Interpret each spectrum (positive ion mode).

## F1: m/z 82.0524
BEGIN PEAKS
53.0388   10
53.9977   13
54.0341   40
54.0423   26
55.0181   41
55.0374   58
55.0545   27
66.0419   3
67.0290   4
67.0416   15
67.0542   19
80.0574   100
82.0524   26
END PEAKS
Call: Fragments with one fitting formula: 54.0341 C3H4N+, 53.0388 C4H5+. Elutes at 12 s.

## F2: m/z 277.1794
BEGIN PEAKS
57.0700   39 C4H9+
81.0698   2
91.0543   2
93.0697   3 C7H9+
137.0595   7 C8H9O2+
161.0963   2
164.9839   7
165.0544   7 C9H9O3+
179.1062   20 C11H15O2+ loss of C6H10O
184.9481   6
197.8902   3
221.1167   21 C13H17O3+ loss of C4H8
235.1687   65 C15H23O2+ loss of C2H2O
277.1794   100 C17H25O3+ (precursor)
END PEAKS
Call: C17H25O3+; most likely C17H24O3 as [M+H]+. No structure assigned. (p = 0.77). Elutes at 23 s.
Chance of each structure for C17H24O3 [M+H]+: 0.38 (2,6-ditert-butyl-4-formylphenyl) acetate, CC(=O)Oc1c(C(C)(C)C)cc(C=O)cc1C(C)(C)C | 0.05 (2,4-ditert-butyl-6-formylphenyl) acetate, CC(=O)Oc1c(C=O)cc(C(C)(C)C)cc1C(C)(C)C | 0.03 (3,6-ditert-butyl-2-formylphenyl) acetate, CC(=O)Oc1c(C(C)(C)C)ccc(C(C)(C)C)c1C=O | 0.03 CC(=O)OC=C1C=C(C(C)(C)C)C(=O)C(C(C)(C)C)=C1 | 0.51 other

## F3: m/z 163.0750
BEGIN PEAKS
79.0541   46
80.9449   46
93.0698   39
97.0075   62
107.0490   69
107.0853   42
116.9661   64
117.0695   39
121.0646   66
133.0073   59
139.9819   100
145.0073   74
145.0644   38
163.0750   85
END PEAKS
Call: Ion formula C10H11O2+; adduct and structure open. Elutes at 24 s.

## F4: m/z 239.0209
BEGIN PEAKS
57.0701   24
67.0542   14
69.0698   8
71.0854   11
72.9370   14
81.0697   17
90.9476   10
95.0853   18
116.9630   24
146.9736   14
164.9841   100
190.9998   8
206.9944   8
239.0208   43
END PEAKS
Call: Likely iron adduct ion: FeC6H15O6+. (p = 0.77). Elutes at 25 s.

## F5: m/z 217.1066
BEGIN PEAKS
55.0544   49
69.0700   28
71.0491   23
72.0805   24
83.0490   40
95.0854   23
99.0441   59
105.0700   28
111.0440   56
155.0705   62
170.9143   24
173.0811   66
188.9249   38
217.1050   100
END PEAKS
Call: Neutral losses: C6H10O4 to 71.0491, C6H10O5 to 55.0544. Fragments with one fitting formula: 155.0705 C8H11O3+, 111.0440 C6H7O2+, 105.0700 C8H9+, 99.0441 C5H7O2+, 95.0854 C7H11+, 83.0490 C5H7O+, 72.0805 C4H10N+, 71.0491 C4H7O+, 69.0700 C5H9+, 55.0544 C4H7+. Elutes at 27 s.

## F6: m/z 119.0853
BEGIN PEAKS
55.9347   2
56.9424   24
72.9371   32
74.9527   5
79.0541   3
90.9476   38
91.0541   100 C7H7+ loss of C2H4
108.9580   2
116.9660   4
119.0851   15 C9H11+ (precursor)
END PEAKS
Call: Ion formula probably C9H11+. Possibly formed in the source. (p = 0.73). Elutes at 28 s.

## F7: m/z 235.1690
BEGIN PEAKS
57.0701   35 C4H9+
58.9951   8
67.0541   6 C5H7+
79.0540   4 C6H7+
81.0696   8 C6H9+
91.0540   5 C7H7+
93.0696   5 C7H9+
95.0852   9 C7H11+
119.0852   4 C9H11+
164.0158   4
179.1063   22 C11H15O2+ loss of C4H8
196.9342   4
217.1941   5
235.1688   100 C15H23O2+ (precursor)
END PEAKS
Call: [M+H]+ of C15H22O2; best candidate, uncertain: 3,5-Ditert-butyl-4-hydroxybenzaldehyde, CC(C)(C)c1cc(C=O)cc(C(C)(C)C)c1O. (p = 0.51). Elutes at 28 s.
Chance of each structure for C15H22O2 [M+H]+: 0.51 3,5-Ditert-butyl-4-hydroxybenzaldehyde, CC(C)(C)c1cc(C=O)cc(C(C)(C)C)c1O | 0.12 3,5-Di-tert-butylsalicylaldehyde, CC(C)(C)c1cc(C=O)c(O)c(C(C)(C)C)c1 | 0.37 other

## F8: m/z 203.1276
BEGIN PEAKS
55.0544   30 C4H7+
67.0541   17 C5H7+
79.0541   14 C6H7+
81.0698   15 C6H9+
83.0854   17 C6H11+
91.0541   27 C7H7+
97.1010   21 C7H13+
105.0698   22 C8H9+ loss of C2H10O4
107.0855   17 C8H11+ loss of C2H8O4
119.0854   18 C9H11+ loss of CH8O4
125.0957   26 C8H13O+ loss of C2H6O3
133.1012   23
161.0957   100
185.0961   15
END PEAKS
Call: Ion formula probably C10H19O4+. (p = 0.75). Elutes at 28 s.

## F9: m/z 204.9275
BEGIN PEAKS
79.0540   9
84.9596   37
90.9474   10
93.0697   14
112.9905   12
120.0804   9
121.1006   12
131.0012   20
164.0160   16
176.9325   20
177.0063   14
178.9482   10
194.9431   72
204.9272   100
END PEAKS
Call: Neutral losses: CO to 176.9325. Elutes at 31 s.

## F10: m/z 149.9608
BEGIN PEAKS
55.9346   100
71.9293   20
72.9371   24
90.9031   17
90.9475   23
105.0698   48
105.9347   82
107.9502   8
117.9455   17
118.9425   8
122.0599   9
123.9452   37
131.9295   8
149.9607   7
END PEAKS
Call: Likely inorganic or metal-containing ion. (p = 0.80). Elutes at 41 s.

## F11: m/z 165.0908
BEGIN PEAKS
56.9424   20
67.0543   18 C5H7+ loss of C5H6O2
72.9371   42
81.0698   19 C6H9+ loss of C4H4O2
90.9476   100
91.0541   32 C7H7+ loss of C3H6O2
116.9631   21
118.9425   43
119.0853   44 C9H11+ loss of CH2O2
136.9530   25
137.0597   44 C8H9O2+ loss of C2H4
137.0960   29 C9H13O+ loss of CO
147.0803   21 C10H11O+ loss of H2O
165.0907   23 C10H13O2+ (precursor)
END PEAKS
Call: C10H13O2+; most likely C10H12O2 as [M+H]+. No structure assigned. (p = 0.72). Elutes at 45 s.
Chance of each structure for C10H12O2 [M+H]+: 0.15 Thymoquinone, CC1=CC(=O)C(C(C)C)=CC1=O | 0.06 4-Isopropylbenzoic acid, CC(C)c1ccc(C(=O)O)cc1 | 0.79 other

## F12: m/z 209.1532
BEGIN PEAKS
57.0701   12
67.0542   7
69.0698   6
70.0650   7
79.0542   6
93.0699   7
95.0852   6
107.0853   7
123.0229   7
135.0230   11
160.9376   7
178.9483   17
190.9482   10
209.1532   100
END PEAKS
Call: Fragments with one fitting formula: 107.0853 C8H11+, 95.0852 C7H11+, 93.0699 C7H9+, 79.0542 C6H7+, 69.0698 C5H9+, 67.0542 C5H7+, 57.0701 C4H9+. Elutes at 49 s.

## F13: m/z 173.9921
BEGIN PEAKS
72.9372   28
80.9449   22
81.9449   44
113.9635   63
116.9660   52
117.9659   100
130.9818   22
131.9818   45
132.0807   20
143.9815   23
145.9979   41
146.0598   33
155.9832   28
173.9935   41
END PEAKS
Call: Neutral losses: CO to 145.9979, CH2O to 143.9815, C2H2O to 131.9818. Elutes at 51 s.

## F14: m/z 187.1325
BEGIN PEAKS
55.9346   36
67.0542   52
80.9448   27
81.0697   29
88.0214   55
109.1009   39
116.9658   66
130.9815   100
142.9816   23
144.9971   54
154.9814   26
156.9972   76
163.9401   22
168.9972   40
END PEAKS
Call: C10H19O3+; most likely C10H18O3 as [M+H]+. No structure assigned. Some main peaks are unassigned, so the spectrum may be mixed. Elutes at 53 s.

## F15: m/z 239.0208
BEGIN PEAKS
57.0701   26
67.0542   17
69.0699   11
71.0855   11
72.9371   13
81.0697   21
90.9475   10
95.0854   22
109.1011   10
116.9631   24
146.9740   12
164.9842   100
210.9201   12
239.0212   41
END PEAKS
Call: Likely iron adduct ion: FeC6H15O6+. (p = 0.77). Elutes at 56 s.

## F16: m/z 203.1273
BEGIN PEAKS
55.0545   40 C4H7+
67.0543   17 C5H7+
69.0698   17 C5H9+
91.0541   42 C7H7+
97.1011   32 C7H13+
105.0697   35 C8H9+ loss of C2H10O4
107.0853   18 C8H11+ loss of C2H8O4
119.0851   26 C9H11+ loss of CH8O4
125.0957   33 C8H13O+ loss of C2H6O3
130.9815   51
133.1008   27
156.9978   28
161.0957   100
175.1108   17
END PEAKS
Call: Ion formula probably C10H19O4+. (p = 0.75). Elutes at 61 s.

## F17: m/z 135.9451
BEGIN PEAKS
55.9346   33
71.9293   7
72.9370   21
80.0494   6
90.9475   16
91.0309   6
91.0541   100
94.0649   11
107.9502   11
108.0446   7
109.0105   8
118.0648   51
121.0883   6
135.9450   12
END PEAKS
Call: Neutral losses: CO to 107.9502. Elutes at 70 s.

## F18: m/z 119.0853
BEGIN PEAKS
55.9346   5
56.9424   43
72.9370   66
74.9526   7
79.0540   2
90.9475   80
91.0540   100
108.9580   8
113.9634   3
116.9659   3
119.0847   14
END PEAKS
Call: Ion formula probably C9H11+. Possibly formed in the source. Some main peaks are unassigned, so the spectrum may be mixed. Elutes at 71 s.

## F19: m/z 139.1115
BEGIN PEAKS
55.0545   24 C4H7+ loss of C5H8O
69.0335   35 C4H5O+ loss of C5H10
69.0698   27 C5H9+ loss of C4H6O
79.0541   27 C6H7+ loss of C3H8O
83.0489   37 C5H7O+ loss of C4H8
93.0698   45 C7H9+ loss of C2H6O
95.0490   100 C6H7O+ loss of C3H8
95.0853   29 C7H11+ loss of C2H4O
97.0646   39 C6H9O+ loss of C3H6
111.0439   28
115.9698   24
121.0281   60
128.9862   23
139.1116   39 C9H15O+ (precursor)
END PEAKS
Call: C9H15O+; most likely C9H14O as [M+H]+. No structure assigned. (p = 0.86). Elutes at 72 s.

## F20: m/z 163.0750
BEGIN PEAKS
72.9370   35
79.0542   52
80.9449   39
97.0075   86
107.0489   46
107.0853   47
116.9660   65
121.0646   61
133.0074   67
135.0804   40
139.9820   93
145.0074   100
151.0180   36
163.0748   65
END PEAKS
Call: Ion formula probably C10H11O2+. Elutes at 73 s.

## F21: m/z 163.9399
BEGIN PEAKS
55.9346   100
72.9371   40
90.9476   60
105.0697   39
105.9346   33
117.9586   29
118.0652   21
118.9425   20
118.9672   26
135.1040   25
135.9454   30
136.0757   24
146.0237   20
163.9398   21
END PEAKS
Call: Likely inorganic or metal-containing ion. (p = 0.80). Elutes at 74 s.

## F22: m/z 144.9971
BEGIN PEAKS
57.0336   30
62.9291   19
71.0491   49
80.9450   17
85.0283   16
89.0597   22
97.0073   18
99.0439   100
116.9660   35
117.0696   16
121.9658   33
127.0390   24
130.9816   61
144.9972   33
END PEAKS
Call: Neutral losses: C2H4 to 116.9660. Fragments with one fitting formula: 85.0283 C4H5O2+, 57.0336 C3H5O+. Elutes at 75 s.

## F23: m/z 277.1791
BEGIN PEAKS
57.0701   38 C4H9+
81.0697   5 C6H9+
137.0595   9 C8H9O2+
161.0964   2
165.0548   9 C9H9O3+
179.1061   18 C11H15O2+ loss of C6H10O
184.9478   5
193.1224   2
203.1060   2
217.1604   2
219.1378   2
221.1168   22 C13H17O3+ loss of C4H8
235.1688   67 C15H23O2+ loss of C2H2O
277.1795   100 C17H25O3+ (precursor)
END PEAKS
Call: C17H25O3+; most likely C17H24O3 as [M+H]+. No structure assigned. (p = 0.77). Elutes at 79 s.
Chance of each structure for C17H24O3 [M+H]+: 0.38 (2,6-ditert-butyl-4-formylphenyl) acetate, CC(=O)Oc1c(C(C)(C)C)cc(C=O)cc1C(C)(C)C | 0.05 (2,4-ditert-butyl-6-formylphenyl) acetate, CC(=O)Oc1c(C=O)cc(C(C)(C)C)cc1C(C)(C)C | 0.03 (3,6-ditert-butyl-2-formylphenyl) acetate, CC(=O)Oc1c(C(C)(C)C)ccc(C(C)(C)C)c1C=O | 0.03 CC(=O)OC=C1C=C(C(C)(C)C)C(=O)C(C(C)(C)C)=C1 | 0.51 other

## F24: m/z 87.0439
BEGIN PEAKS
53.0025   2 C3HO+ loss of CH6O
56.0496   1
56.9650   12
58.9609   1
59.0493   7 C3H7O+ loss of CO
68.9822   2
69.0335   27 C4H5O+ loss of H2O
69.0699   6
70.0368   4
70.0652   1
75.0096   1
84.0150   2
87.0440   100 C4H7O2+ (precursor)
END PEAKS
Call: [M+H]+ of C4H6O2; best candidate, uncertain: gamma-Butyrolactone, O=C1CCCO1. (p = 0.54). Elutes at 80 s.
Chance of each structure for C4H6O2 [M+H]+: 0.54 gamma-Butyrolactone, O=C1CCCO1 | 0.04 Crotonic acid, CC=CC(=O)O | 0.42 other

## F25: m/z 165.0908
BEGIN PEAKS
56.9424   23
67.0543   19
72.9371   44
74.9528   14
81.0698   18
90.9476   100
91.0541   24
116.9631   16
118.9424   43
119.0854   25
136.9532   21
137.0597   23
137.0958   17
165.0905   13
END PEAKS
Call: Ion formula C10H13O2+; adduct and structure open. Elutes at 84 s.

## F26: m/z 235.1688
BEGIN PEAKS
57.0701   42 C4H9+
58.9951   5
67.0542   8 C5H7+
79.0541   5 C6H7+
81.0698   8 C6H9+
91.0540   6 C7H7+
93.0696   5 C7H9+
95.0853   7 C7H11+
105.0334   4 C7H5O+
109.1009   5 C8H13+
179.1065   30 C11H15O2+ loss of C4H8
196.9345   5
217.1955   7
235.1689   100 C15H23O2+ (precursor)
END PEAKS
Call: [M+H]+ of C15H22O2; best candidate, uncertain: 3,5-Ditert-butyl-4-hydroxybenzaldehyde, CC(C)(C)c1cc(C=O)cc(C(C)(C)C)c1O. (p = 0.51). Elutes at 91 s.
Chance of each structure for C15H22O2 [M+H]+: 0.51 3,5-Ditert-butyl-4-hydroxybenzaldehyde, CC(C)(C)c1cc(C=O)cc(C(C)(C)C)c1O | 0.12 3,5-Di-tert-butylsalicylaldehyde, CC(C)(C)c1cc(C=O)c(O)c(C(C)(C)C)c1 | 0.37 other

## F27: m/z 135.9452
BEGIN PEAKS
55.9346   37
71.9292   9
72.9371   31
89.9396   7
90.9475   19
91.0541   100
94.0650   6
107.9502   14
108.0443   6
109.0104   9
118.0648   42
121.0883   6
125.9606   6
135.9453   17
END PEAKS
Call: Neutral losses: CO to 107.9502. Elutes at 92 s.

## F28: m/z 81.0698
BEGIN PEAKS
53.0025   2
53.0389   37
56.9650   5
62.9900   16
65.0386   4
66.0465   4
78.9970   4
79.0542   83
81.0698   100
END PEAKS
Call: Ion formula C6H9+; adduct and structure open. Elutes at 93 s.

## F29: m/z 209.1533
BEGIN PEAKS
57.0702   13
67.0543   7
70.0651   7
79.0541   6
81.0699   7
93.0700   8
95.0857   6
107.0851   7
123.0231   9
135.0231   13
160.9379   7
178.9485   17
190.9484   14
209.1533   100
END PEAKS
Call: Fragments with one fitting formula: 107.0851 C8H11+, 95.0857 C7H11+, 93.0700 C7H9+, 81.0699 C6H9+, 79.0541 C6H7+, 67.0543 C5H7+, 57.0702 C4H9+. Elutes at 93 s.

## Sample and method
Acquired on: Q Exactive
Study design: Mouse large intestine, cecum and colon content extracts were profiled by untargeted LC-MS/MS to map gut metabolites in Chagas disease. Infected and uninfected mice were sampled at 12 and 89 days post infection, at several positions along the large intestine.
Run type: blank
Method: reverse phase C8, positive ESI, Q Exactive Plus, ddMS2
Dataset: Mice GIMap Large-Intestine Positive
